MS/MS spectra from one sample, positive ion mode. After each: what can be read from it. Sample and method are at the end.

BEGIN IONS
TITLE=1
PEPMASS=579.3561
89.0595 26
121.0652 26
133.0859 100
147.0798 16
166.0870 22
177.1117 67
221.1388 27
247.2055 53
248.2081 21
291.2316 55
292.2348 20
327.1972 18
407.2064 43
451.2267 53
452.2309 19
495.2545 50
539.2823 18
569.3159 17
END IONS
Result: Small ions: 133.0859 C6H13O3+, 121.0652 C8H9O+, 89.0595 C4H9O2+. Often a marker: 133.0859 (polyethylene glycol unit), 89.0595 (polyethylene glycol unit); isomers are possible. tR 6.9 min.

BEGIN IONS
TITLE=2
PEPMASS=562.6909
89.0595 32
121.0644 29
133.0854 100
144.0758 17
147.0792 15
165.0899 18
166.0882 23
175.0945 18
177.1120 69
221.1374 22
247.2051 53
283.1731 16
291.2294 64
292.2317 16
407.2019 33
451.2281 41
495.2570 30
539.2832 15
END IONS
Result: Small ions: 144.0758 C5H10N3O2+, 89.0595 C4H9O2+. Often a marker: 89.0595 (polyethylene glycol unit); isomers are possible. tR 6.9 min.

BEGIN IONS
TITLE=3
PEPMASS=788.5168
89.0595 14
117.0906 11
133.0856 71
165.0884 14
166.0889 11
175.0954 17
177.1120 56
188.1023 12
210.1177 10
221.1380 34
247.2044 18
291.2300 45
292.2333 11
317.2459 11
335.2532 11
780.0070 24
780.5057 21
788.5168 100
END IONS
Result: Small ions: 133.0856 C6H13O3+, 89.0595 C4H9O2+. Often a marker: 133.0856 (polyethylene glycol unit), 89.0595 (polyethylene glycol unit); isomers are possible. tR 6.9 min.

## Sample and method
Sample origin: Homo sapiens
MS platform: maXis
Study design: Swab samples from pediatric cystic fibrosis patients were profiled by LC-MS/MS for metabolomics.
Clinical group: pediatric cystic fibrosis
Method: maXis LC-MS/MS
Data set: Pediatric CF samples
Tags: Cystic fibrosis, pediatric
